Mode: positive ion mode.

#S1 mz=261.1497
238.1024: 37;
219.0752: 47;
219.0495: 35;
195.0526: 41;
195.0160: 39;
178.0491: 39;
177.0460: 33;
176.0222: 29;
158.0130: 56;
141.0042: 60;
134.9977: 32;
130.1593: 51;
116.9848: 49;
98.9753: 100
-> Tentative composition C16H21O3+. Another ion of the same compound would help confirm this. Much of the strong signal is not assigned to this ion. Retention 9.6 min.

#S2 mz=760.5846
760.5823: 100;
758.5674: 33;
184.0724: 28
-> Ion formula C42H83NO8P+; adduct and structure open. Retention 9.7 min.

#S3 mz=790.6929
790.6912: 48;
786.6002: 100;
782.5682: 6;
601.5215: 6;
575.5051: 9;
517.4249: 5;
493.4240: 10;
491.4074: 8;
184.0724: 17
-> Ion formula C49H92NO6+; adduct and structure open. Much of the strong signal is not assigned to this ion. Retention 9.7 min.

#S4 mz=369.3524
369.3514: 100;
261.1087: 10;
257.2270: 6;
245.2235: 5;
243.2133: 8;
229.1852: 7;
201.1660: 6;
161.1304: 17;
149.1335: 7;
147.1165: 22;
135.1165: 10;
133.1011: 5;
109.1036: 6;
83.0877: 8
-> Ion formula C27H45+; adduct and structure open. May be an in-source fragment. Retention 9.8 min.

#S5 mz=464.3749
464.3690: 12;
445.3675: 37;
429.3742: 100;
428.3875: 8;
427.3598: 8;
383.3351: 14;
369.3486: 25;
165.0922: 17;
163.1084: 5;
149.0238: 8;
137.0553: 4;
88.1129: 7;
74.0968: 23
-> Tentative composition C28H50NO4+. A better scan would help confirm this. Much of the strong signal is not assigned to this ion. Retention 9.8 min.

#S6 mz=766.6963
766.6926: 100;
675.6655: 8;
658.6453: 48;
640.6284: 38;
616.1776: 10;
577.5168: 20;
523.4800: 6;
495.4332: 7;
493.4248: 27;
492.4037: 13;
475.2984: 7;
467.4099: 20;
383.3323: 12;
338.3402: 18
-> Tentative composition C47H92NO6+. A better scan would help confirm this. Retention 9.9 min.

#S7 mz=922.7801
922.7817: 100 (C59H104NO6+ precursor);
888.7811: 23;
888.7191: 11;
859.7454: 5 (C57H97NO4+•);
844.7383: 8 (C53H98NO6+);
827.7181: 2;
625.5098: 2;
603.5344: 4 (C39H71O4+);
601.5165: 6 (C39H69O4+);
599.5004: 3 (C39H67O4+);
577.5190: 8 (C37H69O4+);
575.5027: 4 (C37H67O4+);
573.4863: 7 (C37H65O4+);
547.4712: 7 (C35H63O4+)
-> Tentative composition C59H104NO6+. Likely class: Glycerolipids. A better scan would help confirm this. Confidence 0.86. Retention 10.0 min.

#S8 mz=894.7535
894.7537: 100 (C57H100NO6+ precursor);
877.7270: 6 (C57H97O6+);
875.7104: 32;
623.5038: 6 (C41H67O4+);
621.4877: 2 (C41H65O4+);
599.5020: 2 (C39H67O4+);
597.4871: 4 (C39H65O4+);
595.4720: 1 (C39H63O4+);
575.5035: 4 (C37H67O4+);
573.4887: 16 (C37H65O4+);
549.4881: 3 (C35H65O4+);
547.4727: 5 (C35H63O4+)
-> Ion formula C57H100NO6+; adduct and structure open. Likely class: Glycerolipids. Confidence 0.99. Retention 10.0 min.

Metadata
Organism: Mus musculus
Preparation in this study: Plasma from 10-month-old offspring analysed by untargeted QTOF LC-MS; pooled plasma, experiment pool and lipid standard runs included.
Treatment: maternal control diet plus BPA
Material: plasma
Time: 10 months
Dataset: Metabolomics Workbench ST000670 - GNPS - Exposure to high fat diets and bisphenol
